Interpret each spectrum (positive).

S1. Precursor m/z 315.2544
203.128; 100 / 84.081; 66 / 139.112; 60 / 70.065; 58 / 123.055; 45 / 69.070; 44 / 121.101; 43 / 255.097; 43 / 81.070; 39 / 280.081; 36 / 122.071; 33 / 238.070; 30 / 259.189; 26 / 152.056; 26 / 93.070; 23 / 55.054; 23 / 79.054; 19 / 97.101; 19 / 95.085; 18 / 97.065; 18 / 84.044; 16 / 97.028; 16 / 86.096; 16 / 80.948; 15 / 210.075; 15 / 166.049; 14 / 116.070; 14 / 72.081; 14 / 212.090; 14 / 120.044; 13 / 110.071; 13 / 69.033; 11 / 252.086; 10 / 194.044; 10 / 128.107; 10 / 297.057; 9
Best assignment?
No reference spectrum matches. No confident formula. Fragments with one fitting formula: 139.112 C9H15O+, 122.071 C6H8N3+, 110.071 C5H8N3+, 97.101 C7H13+, 97.065 C6H9O+, 97.028 C5H5O2+, 95.085 C7H11+, 93.070 C7H9+, 86.096 C5H12N+, 84.081 C5H10N+, 84.044 C4H6NO+, 81.070 C6H9+, 79.054 C6H7+, 72.081 C4H10N+, 70.065 C4H8N+, 69.070 C5H9+, 69.033 C4H5O+, 55.054 C4H7+. Eluted at 63 s.

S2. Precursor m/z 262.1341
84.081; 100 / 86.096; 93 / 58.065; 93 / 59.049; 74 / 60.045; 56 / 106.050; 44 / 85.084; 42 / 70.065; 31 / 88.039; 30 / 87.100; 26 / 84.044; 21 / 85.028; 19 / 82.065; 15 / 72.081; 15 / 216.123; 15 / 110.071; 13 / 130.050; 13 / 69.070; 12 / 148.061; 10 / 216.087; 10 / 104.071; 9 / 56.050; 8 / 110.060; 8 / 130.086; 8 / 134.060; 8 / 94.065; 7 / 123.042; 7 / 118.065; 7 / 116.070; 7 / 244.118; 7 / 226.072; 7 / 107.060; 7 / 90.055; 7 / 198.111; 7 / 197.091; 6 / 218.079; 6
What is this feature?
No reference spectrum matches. No confident formula. Fragments with one fitting formula: 118.065 C8H8N+, 110.071 C5H8N3+, 94.065 C6H8N+, 84.081 C5H10N+, 82.065 C5H8N+, 72.081 C4H10N+, 70.065 C4H8N+, 69.070 C5H9+, 60.045 C2H6NO+, 59.049 C3H7O+, 58.065 C3H8N+, 56.050 C3H6N+. Eluted at 63 s.

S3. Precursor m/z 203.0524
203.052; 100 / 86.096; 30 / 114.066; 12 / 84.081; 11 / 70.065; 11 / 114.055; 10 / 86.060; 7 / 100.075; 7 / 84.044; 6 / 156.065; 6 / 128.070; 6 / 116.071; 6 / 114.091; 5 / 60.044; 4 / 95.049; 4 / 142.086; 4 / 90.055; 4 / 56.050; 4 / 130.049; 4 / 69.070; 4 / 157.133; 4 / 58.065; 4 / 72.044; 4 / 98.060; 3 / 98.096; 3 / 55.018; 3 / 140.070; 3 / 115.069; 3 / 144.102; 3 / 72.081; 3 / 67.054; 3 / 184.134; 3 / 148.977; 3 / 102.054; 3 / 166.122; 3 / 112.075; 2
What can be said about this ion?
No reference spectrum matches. No confident formula. Fragments with one fitting formula: 130.049 C5H8NO3+, 98.060 C5H8NO+, 84.044 C4H6NO+, 72.044 C3H6NO+, 60.044 C2H6NO+, 56.050 C3H6N+. Eluted at 64 s.

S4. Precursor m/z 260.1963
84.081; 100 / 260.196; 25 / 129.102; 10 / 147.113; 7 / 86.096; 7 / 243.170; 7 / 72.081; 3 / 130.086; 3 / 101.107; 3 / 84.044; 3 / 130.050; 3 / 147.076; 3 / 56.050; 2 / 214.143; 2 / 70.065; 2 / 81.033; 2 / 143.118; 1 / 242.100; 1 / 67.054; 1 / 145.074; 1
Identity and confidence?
[M+H]+ of C12H25N3O3; a weak lead is H-Lys-Leu-OH, CC(C)CC(NC(=O)C(N)CCCCN)C(=O)O or something close to it. Class: Carboxylic acids and derivatives. Eluted at 65 s.
Peak formulas, by exact mass: 84.081: C5H10N+ loss of C7H16N2O3; 86.096: C5H12N+ loss of C7H14N2O3; 129.102: C6H13N2O+ loss of C6H13NO2; 147.113: C6H15N2O2+ loss of C6H11NO; 243.170: C12H23N2O3+ loss of NH3; 260.196: precursor
Candidates for C12H25N3O3 [M+H]+, with the chance of each: H-Lys-Leu-OH, CC(C)CC(NC(=O)C(N)CCCCN)C(=O)O (57%); Lysyl-Isoleucine, CCC(C)C(NC(=O)C(N)CCCCN)C(=O)O (4%); other (39%)

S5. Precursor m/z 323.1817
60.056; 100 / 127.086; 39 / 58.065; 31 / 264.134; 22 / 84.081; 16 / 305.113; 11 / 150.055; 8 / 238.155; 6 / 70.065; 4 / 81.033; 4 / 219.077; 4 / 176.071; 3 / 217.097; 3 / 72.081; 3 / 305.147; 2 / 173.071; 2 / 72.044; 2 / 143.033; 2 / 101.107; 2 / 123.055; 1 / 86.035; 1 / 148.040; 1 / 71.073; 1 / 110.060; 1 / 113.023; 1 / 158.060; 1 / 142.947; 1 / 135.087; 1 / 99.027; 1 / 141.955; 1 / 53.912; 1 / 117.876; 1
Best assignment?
Best ion formula, uncertain: C14H23N6O3+. Eluted at 66 s.
Peak formulas, by exact mass: 58.065: C3H8N+; 70.065: C4H8N+; 81.033: C5H5O+; 84.081: C5H10N+; 127.086: C6H11N2O+ loss of C8H12N4O2; 150.055: C8H8NO2+ loss of C6H15N5O; 238.155: C12H20N3O2+ loss of C2H3N3O; 264.134: C13H18N3O3+ loss of CH5N3

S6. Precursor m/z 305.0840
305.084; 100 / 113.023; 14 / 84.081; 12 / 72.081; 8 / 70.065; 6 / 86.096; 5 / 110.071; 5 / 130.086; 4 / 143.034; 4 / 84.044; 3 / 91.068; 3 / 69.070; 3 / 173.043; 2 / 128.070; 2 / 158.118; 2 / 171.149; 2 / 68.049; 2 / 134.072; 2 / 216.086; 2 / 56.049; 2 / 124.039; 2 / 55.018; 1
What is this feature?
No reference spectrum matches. No confident formula. Precursor loses C5H8O4 to 173.043. Fragments with one fitting formula: 143.034 C6H7O4+, 130.086 C6H12NO2+, 128.070 C6H10NO2+, 124.039 C6H6NO2+, 113.023 C5H5O3+, 110.071 C5H8N3+, 86.096 C5H12N+, 84.081 C5H10N+, 84.044 C4H6NO+, 72.081 C4H10N+, 70.065 C4H8N+, 69.070 C5H9+, 68.049 C4H6N+, 56.049 C3H6N+, 55.018 C3H3O+. Eluted at 68 s.

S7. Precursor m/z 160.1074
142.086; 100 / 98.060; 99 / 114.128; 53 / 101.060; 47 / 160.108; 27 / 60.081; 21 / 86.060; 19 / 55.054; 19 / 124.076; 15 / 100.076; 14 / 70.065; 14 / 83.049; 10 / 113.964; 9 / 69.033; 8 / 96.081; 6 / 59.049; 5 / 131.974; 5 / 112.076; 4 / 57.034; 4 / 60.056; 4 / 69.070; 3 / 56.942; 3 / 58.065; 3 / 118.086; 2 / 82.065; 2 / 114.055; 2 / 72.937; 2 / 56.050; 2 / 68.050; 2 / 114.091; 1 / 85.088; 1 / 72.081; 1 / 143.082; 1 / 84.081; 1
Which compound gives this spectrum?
Best ion formula, uncertain: C6H14N3O2+. Eluted at 69 s.
Peak formulas, by exact mass: 55.054: C4H7+ loss of C2H7N3O2; 57.034: C3H5O+ loss of C3H9N3O; 59.049: C3H7O+ loss of C3H7N3O; 60.081: C3H10N+ loss of C3H4N2O2; 69.033: C4H5O+ loss of C2H9N3O; 70.065: C4H8N+ loss of C2H6N2O2; 83.049: C5H7O+ loss of CH7N3O; 86.060: C4H8NO+ loss of C2H6N2O; 98.060: C5H8NO+ loss of CH6N2O; 100.076: C5H10NO+ loss of CH4N2O; 101.060: C5H9O2+ loss of CH5N3; 160.108: precursor
Candidates for C6H13N3O2 [M+H]+, with the chance of each: delta-guanidinovaleric acid, N=C(N)NCCCCC(=O)O (20%); 4-(diaminomethylideneamino)-2-methylbutanoic acid, CC(CCN=C(N)N)C(=O)O (3%); other (77%)

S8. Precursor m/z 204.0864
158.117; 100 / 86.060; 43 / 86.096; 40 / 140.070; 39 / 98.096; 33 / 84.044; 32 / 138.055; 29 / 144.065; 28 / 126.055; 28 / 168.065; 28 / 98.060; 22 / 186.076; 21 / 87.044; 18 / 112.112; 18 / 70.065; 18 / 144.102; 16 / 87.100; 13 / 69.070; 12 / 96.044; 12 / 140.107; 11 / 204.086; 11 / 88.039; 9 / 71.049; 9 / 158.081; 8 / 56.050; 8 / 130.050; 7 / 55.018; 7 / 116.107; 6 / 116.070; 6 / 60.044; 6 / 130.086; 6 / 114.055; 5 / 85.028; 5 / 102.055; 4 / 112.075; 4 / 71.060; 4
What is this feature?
Ion C8H14NO5+, likely [M+H]+ of C8H13NO5; structure open. Eluted at 69 s.
Peak formulas, by exact mass: 55.018: C3H3O+ loss of C5H11NO4; 56.050: C3H6N+ loss of C5H8O5; 60.044: C2H6NO+ loss of C6H8O4; 69.070: C5H9+ loss of C3H5NO5; 70.065: C4H8N+ loss of C4H6O5; 71.049: C4H7O+ loss of C4H7NO4; 84.044: C4H6NO+ loss of C4H8O4; 85.028: C4H5O2+ loss of C4H9NO3; 86.060: C4H8NO+ loss of C4H6O4; 86.096: C5H12N+ loss of C3H2O5; 87.044: C4H7O2+ loss of C4H7NO3; 88.039: C3H6NO2+ loss of C5H8O3; 96.044: C5H6NO+ loss of C3H8O4; 98.060: C5H8NO+ loss of C3H6O4; 98.096: C6H12N+ loss of C2H2O5; 102.055: C4H8NO2+ loss of C4H6O3; 112.075: C6H10NO+ loss of C2H4O4; 114.055: C5H8NO2+ loss of C3H6O3; 116.070: C5H10NO2+ loss of C3H4O3; 116.107: C6H14NO+ loss of C2O4; 126.055: C6H8NO2+ loss of C2H6O3; 130.050: C5H8NO3+ loss of C3H6O2; 130.086: C6H12NO2+ loss of C2H2O3; 138.055: C7H8NO2+ loss of CH6O3; 140.070: C7H10NO2+ loss of CH2O2 + H2O; 144.065: C6H10NO3+ loss of C2H4O2; 158.081: C7H12NO3+ loss of CH2O2; 168.065: C8H10NO3+ loss of 2 H2O; 186.076: C8H12NO4+ loss of H2O; 204.086: precursor
Candidates for C8H13NO5 [M+H]+, with the chance of each: 2-(propanoylamino)pentanedioic acid, CCC(=O)NC(CCC(=O)O)C(=O)O (24%); other (76%)

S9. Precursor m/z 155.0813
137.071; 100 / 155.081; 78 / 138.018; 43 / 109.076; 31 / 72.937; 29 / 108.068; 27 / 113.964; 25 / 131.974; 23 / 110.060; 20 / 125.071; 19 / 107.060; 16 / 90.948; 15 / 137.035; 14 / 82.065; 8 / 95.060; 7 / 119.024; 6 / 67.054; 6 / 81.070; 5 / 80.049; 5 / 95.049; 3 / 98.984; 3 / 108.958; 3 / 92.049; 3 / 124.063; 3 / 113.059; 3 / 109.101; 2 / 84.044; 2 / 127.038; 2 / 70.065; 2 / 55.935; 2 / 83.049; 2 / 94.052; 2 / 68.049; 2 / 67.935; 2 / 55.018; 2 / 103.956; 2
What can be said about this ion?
Ion C7H11N2O2+, likely [M+H]+ of C7H10N2O2; structure open. Eluted at 70 s.
Peak formulas, by exact mass: 67.054: C5H7+ loss of C2H4N2O2; 80.049: C5H6N+ loss of C2H5NO2; 81.070: C6H9+ loss of CH2N2O2; 82.065: C5H8N+ loss of C2H3NO2; 95.060: C5H7N2+ loss of C2H4O2; 107.060: C6H7N2+ loss of CH4O2; 108.068: C6H8N2+•; 109.076: C6H9N2+ loss of CH2O2; 110.060: C6H8NO+ loss of CH3NO; 125.071: C6H9N2O+ loss of CH2O; 137.071: C7H9N2O+ loss of H2O; 155.081: precursor

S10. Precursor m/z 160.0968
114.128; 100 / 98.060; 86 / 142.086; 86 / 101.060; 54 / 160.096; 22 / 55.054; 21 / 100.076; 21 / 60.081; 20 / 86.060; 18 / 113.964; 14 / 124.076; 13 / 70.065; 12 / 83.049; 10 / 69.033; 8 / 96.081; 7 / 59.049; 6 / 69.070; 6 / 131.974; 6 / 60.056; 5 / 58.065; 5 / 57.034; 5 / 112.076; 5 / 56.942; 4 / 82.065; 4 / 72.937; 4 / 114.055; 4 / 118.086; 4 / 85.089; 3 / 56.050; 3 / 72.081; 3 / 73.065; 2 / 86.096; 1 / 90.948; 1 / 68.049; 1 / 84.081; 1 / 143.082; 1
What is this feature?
Ion C7H14NO3+, likely [M+H]+ of C7H13NO3; structure open. Eluted at 70 s.
Peak formulas, by exact mass: 55.054: C4H7+ loss of C3H7NO3; 57.034: C3H5O+ loss of C4H9NO2; 58.065: C3H8N+ loss of C4H6O3; 59.049: C3H7O+ loss of C4H7NO2; 60.081: C3H10N+ loss of C4H4O3; 69.033: C4H5O+ loss of C3H9NO2; 69.070: C5H9+ loss of C2H5NO3; 70.065: C4H8N+ loss of C3H6O3; 82.065: C5H8N+ loss of C2H6O3; 83.049: C5H7O+ loss of C2H7NO2; 86.060: C4H8NO+ loss of C3H6O2; 96.081: C6H10N+ loss of CH2O2 + H2O; 98.060: C5H8NO+ loss of C2H6O2; 100.076: C5H10NO+ loss of C2H4O2; 101.060: C5H9O2+ loss of C2H5NO; 112.076: C6H10NO+ loss of CH4O2; 124.076: C7H10NO+ loss of 2 H2O; 142.086: C7H12NO2+ loss of H2O; 160.096: precursor
Candidates for C7H13NO3 [M+H]+, with the chance of each: 1-(2,3-dihydroxypropyl)pyrrolidin-2-one, O=C1CCCN1CC(O)CO (in silico) (12%); other (88%)

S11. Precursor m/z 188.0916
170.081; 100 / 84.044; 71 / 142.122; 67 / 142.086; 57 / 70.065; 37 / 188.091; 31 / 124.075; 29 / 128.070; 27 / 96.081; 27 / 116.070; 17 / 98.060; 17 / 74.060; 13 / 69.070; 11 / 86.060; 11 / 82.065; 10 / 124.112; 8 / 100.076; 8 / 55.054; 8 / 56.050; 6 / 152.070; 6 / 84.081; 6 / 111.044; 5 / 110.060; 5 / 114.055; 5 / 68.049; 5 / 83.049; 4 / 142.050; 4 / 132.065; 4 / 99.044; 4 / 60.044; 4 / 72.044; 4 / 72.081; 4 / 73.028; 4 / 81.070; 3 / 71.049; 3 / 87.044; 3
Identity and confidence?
Ion C8H14NO4+, likely [M+H]+ of C8H13NO4; structure open. Eluted at 72 s.
Peak formulas, by exact mass: 55.054: C4H7+ loss of C4H7NO4; 56.050: C3H6N+ loss of C5H8O4; 68.049: C4H6N+ loss of C4H8O4; 69.070: C5H9+ loss of C3H5NO4; 70.065: C4H8N+ loss of C4H6O4; 74.060: C3H8NO+ loss of C5H6O3; 82.065: C5H8N+ loss of C3H6O4; 83.049: C5H7O+ loss of C3H7NO3; 84.044: C4H6NO+ loss of C4H8O3; 84.081: C5H10N+ loss of C3H4O4; 86.060: C4H8NO+ loss of C4H6O3; 96.081: C6H10N+ loss of C2H4O4; 98.060: C5H8NO+ loss of C3H6O3; 100.076: C5H10NO+ loss of C3H4O3; 110.060: C6H8NO+ loss of C2H6O3; 111.044: C6H7O2+ loss of C2H7NO2; 114.055: C5H8NO2+ loss of C3H6O2; 116.070: C5H10NO2+ loss of C3H4O2; 124.075: C7H10NO+ loss of CH2O2 + H2O; 128.070: C6H10NO2+ loss of C2H4O2; 142.086: C7H12NO2+ loss of CH2O2; 152.070: C8H10NO2+ loss of 2 H2O; 170.081: C8H12NO3+ loss of H2O; 188.091: precursor

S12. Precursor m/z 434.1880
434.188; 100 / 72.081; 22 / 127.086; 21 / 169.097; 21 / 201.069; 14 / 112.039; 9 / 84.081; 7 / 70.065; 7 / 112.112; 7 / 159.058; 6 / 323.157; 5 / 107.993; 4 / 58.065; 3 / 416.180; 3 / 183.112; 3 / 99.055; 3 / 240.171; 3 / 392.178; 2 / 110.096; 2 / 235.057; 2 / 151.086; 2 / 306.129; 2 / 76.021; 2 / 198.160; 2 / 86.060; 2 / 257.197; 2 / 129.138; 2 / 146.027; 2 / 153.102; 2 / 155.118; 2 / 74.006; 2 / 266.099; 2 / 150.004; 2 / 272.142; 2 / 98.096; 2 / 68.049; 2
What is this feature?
Ion C17H32N5O4S2+, likely [M+H]+ of C17H31N5O4S2; structure open. Class: Carboxylic acids and derivatives. Eluted at 74 s.
Peak formulas, by exact mass: 58.065: C3H8N+; 68.049: C4H6N+; 70.065: C4H8N+; 72.081: C4H10N+; 74.006: C2H4NS+; 76.021: C2H6NS+; 84.081: C5H10N+; 86.060: C4H8NO+; 98.096: C6H12N+; 99.055: C4H7N2O+; 107.993: C2H6NS2+; 110.096: C7H12N+; 112.039: C5H6NO2+; 112.112: C7H14N+; 127.086: C6H11N2O+; 129.138: C7H17N2+; 146.027: C5H8NO2S+; 151.086: C8H11N2O+; 153.102: C8H13N2O+; 155.118: C8H15N2O+; 159.058: C6H11N2OS+; 169.097: C8H13N2O2+; 183.112: C9H15N2O2+; 198.160: C10H20N3O+; 240.171: C12H22N3O2+ loss of C5H10N2O2S2; 257.197: C12H25N4O2+ loss of C5H7NO2S2; 266.099: C9H20N3O2S2+ loss of C8H12N2O2; 272.142: C12H22N3O2S+ loss of C5H10N2O2S; 323.157: C12H27N4O2S2+ loss of C5H5NO2; 392.178: C15H30N5O3S2+ loss of C2H2O; 434.188: precursor

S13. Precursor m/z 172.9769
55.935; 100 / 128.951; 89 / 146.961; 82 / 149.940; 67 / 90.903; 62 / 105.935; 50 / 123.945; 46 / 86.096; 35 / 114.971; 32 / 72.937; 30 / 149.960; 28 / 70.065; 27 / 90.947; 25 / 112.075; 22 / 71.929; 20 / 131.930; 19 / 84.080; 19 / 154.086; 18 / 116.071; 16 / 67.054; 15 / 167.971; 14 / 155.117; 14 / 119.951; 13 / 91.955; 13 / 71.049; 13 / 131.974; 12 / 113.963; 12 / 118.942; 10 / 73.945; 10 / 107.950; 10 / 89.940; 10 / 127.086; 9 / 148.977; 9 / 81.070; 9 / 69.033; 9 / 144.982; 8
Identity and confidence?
Reads as inorganic or metal-containing ion. Eluted at 74 s.

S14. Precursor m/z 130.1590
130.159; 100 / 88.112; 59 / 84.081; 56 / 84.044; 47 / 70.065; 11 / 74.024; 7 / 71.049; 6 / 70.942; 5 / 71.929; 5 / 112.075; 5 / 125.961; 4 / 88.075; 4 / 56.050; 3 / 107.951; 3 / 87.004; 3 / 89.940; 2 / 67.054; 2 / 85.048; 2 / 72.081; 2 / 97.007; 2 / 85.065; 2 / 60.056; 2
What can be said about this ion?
Best ion formula, uncertain: C8H20N+. Eluted at 76 s.

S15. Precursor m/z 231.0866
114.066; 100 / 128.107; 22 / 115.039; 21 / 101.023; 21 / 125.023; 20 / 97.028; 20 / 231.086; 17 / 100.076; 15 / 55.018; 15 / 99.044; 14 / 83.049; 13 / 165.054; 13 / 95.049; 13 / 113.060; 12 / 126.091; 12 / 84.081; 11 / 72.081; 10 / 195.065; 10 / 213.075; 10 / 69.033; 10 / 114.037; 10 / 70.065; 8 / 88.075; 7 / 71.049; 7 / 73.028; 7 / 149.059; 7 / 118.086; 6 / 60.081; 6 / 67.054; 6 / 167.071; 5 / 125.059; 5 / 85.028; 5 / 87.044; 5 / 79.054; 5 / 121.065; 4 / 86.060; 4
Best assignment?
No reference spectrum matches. No confident formula. Precursor loses C5H8O4 to 99.044. Fragments with one fitting formula: 167.071 C9H11O3+, 126.091 C7H12NO+, 125.059 C7H9O2+, 125.023 C6H5O3+, 115.039 C5H7O3+, 114.066 C4H8N3O+, 113.060 C6H9O2+, 101.023 C4H5O3+, 100.076 C5H10NO+, 99.044 C5H7O2+, 97.028 C5H5O2+, 95.049 C6H7O+, 88.075 C4H10NO+, 84.081 C5H10N+, 83.049 C5H7O+, 73.028 C3H5O2+, 72.081 C4H10N+, 71.049 C4H7O+, 70.065 C4H8N+, 69.033 C4H5O+, 67.054 C5H7+, 60.081 C3H10N+, 55.018 C3H3O+. Eluted at 80 s.

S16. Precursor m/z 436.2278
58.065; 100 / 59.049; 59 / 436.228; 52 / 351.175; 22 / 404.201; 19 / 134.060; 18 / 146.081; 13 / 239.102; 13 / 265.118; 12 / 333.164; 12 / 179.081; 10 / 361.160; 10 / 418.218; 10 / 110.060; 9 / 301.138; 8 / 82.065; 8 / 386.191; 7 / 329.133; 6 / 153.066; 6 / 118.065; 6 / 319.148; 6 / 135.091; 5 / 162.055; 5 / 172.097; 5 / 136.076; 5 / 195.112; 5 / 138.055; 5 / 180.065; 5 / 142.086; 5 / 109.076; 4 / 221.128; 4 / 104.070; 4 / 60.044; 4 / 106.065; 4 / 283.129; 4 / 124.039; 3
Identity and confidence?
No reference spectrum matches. Formula candidates: C18H34N3O9+ 0.51. The first would be C18H33N3O9 as [M+H]+. If C18H34N3O9+: peaks explained: 418.218 C18H32N3O8+, 404.201 C17H30N3O8+, 386.191 C17H28N3O7+, 361.160 C15H25N2O8+, 351.175 C14H27N2O8+, 333.164 C14H25N2O7+, 319.148 C13H23N2O7+, 301.138 C13H21N2O6+, 239.102 C11H15N2O4+, 221.128 C12H17N2O2+, 195.112 C10H15N2O2+, 180.065 C9H10NO3+, 179.081 C9H11N2O2+, 172.097 C8H14NO3+, 162.055 C9H8NO2+, 153.066 C7H9N2O2+, 146.081 C6H12NO3+, 142.086 C7H12NO2+, 138.055 C7H8NO2+, 136.076 C8H10NO+, 135.091 C8H11N2+, 134.060 C8H8NO+, 118.065 C8H8N+, 110.060 C6H8NO+, 109.076 C6H9N2+, 104.070 C4H10NO2+, 82.065 C5H8N+, 60.044 C2H6NO+, 59.049 C3H7O+, 58.065 C3H8N+. Precursor loses H2O to 418.218, CH4O to 404.201. Eluted at 81 s.

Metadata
Organism or sample type: Mus musculus
MS platform: Q Exactive
Run details: extract: 70% methanol; material: feces
Study: BAAT knockout mouse metabolome
MassIVE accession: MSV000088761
